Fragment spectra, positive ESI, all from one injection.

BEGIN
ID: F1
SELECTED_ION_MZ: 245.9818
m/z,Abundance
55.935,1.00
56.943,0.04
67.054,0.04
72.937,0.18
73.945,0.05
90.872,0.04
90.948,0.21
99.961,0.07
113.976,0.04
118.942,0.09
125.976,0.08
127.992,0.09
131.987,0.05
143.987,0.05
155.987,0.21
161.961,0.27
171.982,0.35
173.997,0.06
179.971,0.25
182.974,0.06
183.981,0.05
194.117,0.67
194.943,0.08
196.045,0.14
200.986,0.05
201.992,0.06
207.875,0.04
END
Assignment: Reads as inorganic or metal-containing ion. (p = 0.80).

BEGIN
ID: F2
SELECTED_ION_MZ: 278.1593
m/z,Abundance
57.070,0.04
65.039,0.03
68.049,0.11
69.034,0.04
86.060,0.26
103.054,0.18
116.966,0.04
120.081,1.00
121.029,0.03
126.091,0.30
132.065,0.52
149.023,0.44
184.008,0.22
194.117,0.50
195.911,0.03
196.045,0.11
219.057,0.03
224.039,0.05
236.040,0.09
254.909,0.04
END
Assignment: Tentative formulas, best first: C12H24NO6+, score 0.73. Under C12H24NO6+: assigned ions: 194.117 C11H16NO2+, 149.023 C8H5O3+, 103.054 C8H7+.

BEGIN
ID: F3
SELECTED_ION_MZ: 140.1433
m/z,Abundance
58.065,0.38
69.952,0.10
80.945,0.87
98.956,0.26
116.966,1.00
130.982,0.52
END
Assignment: Best ion formula, uncertain: C9H18N+. Some main peaks are unassigned, so the spectrum may be mixed.

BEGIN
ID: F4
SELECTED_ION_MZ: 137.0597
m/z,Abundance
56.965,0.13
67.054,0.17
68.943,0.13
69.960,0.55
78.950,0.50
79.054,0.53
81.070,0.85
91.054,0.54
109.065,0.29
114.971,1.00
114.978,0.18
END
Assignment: Composition C8H9O2+; not identified further.

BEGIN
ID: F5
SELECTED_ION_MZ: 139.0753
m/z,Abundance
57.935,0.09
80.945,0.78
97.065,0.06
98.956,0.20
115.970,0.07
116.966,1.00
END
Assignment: C8H11O2+; most likely C8H10O2 as [M+H]+. No structure assigned. Some main peaks are unassigned, so the spectrum may be mixed.

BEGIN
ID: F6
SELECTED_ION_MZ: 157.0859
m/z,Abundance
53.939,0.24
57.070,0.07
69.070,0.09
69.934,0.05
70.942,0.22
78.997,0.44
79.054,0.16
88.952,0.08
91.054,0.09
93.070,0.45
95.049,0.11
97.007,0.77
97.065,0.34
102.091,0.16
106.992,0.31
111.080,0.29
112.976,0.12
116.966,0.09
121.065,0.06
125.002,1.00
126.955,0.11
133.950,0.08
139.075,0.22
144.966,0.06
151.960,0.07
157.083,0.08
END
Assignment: Best ion formula, uncertain: C8H13O3+. Some main peaks are unassigned, so the spectrum may be mixed.

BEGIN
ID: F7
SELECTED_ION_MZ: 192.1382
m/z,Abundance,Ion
58.065,0.19,C3H8N+ dimethyliminium
79.054,0.09,C6H7+
80.945,0.11,
81.945,0.05,
95.049,0.03,
103.054,0.04,
105.070,1.00,C8H9+ (C4H9NO lost)
116.966,0.08,
117.966,0.08,
118.963,0.06,
119.927,0.07,
121.942,0.04,
133.065,0.74,C9H9O+ (C3H9N lost)
140.982,0.04,
141.979,0.05,
149.937,0.03,
168.977,0.08,
175.917,0.12,
192.138,0.52,C12H18NO+ (precursor)
END
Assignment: [M]+ of C12H18NO, probably (4-acetylphenyl)methyl-trimethylazanium, CC(=O)c1ccc(C[N+](C)(C)C)cc1. (p = 0.70).
Possible structures for C12H18NO [M]+ (probability): (4-acetylphenyl)methyl-trimethylazanium, CC(=O)c1ccc(C[N+](C)(C)C)cc1, p=0.70; other, p=0.30

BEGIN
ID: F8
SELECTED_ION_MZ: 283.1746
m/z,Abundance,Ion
89.060,1.00,C4H9O2+
133.086,0.16,C6H13O3+
194.117,0.14,
196.044,0.04,
END
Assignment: [M+H]+ of C12H26O7, probably Hexaethylene glycol, OCCOCCOCCOCCOCCOCCO. (p = 0.81).
Possible structures for C12H26O7 [M+H]+ (probability): Hexaethylene glycol, OCCOCCOCCOCCOCCOCCO, p=0.81; other, p=0.19

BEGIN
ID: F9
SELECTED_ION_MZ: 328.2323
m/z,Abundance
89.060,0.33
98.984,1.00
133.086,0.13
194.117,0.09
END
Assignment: Low-mass fragments fit 89.060 C4H9O2+.

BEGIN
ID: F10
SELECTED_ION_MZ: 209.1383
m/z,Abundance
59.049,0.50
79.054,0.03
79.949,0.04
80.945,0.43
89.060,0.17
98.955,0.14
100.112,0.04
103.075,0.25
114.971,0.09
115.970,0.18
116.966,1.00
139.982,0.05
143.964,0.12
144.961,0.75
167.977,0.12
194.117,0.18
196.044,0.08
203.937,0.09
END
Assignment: Composition C9H21O5+; not identified further. Some main peaks are unassigned, so the spectrum may be mixed.

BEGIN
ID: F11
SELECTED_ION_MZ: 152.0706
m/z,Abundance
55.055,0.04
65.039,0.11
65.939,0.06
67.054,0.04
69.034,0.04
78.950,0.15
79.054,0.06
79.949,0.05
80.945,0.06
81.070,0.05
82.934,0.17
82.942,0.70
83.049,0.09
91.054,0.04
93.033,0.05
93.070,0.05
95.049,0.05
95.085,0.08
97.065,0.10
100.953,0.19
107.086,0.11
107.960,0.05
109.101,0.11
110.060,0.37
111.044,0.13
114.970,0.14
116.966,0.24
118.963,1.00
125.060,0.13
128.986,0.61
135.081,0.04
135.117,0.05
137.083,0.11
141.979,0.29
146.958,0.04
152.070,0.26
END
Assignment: Best ion formula, uncertain: C8H10NO2+. Some main peaks are unassigned, so the spectrum may be mixed.

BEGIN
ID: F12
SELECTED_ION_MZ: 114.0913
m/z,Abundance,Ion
68.049,0.02,
69.034,0.11,C4H5O+ (C2H7N lost)
69.070,0.04,C5H9+ (CH3NO lost)
70.037,0.03,
72.937,0.11,
73.047,0.09,
74.938,0.02,
79.054,0.04,C6H7+ (H2O + NH3 lost)
86.060,0.52,C4H8NO+ (C2H4 lost)
87.063,0.12,
90.948,0.03,
91.057,0.08,
96.080,0.02,C6H10N+ (H2O lost)
114.091,1.00,C6H12NO+ (precursor)
END
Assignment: Best ion formula, uncertain: C6H12NO+. The call may need more than this one scan. (p = 0.83).
Possible structures for C6H11NO [M+H]+ (probability): 1-Ethyl-2-pyrrolidinone, CCN1CCCC1=O, p=0.46; other, p=0.54

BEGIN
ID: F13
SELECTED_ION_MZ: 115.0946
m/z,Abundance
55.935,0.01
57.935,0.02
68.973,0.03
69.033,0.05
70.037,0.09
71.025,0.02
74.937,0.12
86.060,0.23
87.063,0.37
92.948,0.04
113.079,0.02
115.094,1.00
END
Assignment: Precursor loses C2H4 to 87.063, C2H7N to 70.037.

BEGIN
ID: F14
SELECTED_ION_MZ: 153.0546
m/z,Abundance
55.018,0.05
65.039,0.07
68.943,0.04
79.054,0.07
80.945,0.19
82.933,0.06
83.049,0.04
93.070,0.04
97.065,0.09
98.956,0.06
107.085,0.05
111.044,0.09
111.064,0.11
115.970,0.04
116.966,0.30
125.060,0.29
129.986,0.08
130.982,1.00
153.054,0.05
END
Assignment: C8H9O3+; most likely C8H8O3 as [M+H]+. No structure assigned. Some main peaks are unassigned, so the spectrum may be mixed.

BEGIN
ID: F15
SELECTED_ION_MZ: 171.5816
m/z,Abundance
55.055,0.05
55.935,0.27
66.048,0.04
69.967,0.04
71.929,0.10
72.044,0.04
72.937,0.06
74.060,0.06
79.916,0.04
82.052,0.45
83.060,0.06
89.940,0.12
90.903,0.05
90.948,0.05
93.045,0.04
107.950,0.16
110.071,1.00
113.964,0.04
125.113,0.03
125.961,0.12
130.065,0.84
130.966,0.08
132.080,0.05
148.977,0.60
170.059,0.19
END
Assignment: No annotation.

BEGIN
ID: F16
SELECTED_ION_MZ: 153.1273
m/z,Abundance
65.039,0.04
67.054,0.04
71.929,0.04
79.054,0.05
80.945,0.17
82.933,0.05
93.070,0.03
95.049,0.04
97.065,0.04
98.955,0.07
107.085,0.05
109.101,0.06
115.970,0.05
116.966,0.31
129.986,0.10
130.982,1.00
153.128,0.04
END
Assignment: Composition C10H17O+; not identified further. Some main peaks are unassigned, so the spectrum may be mixed.
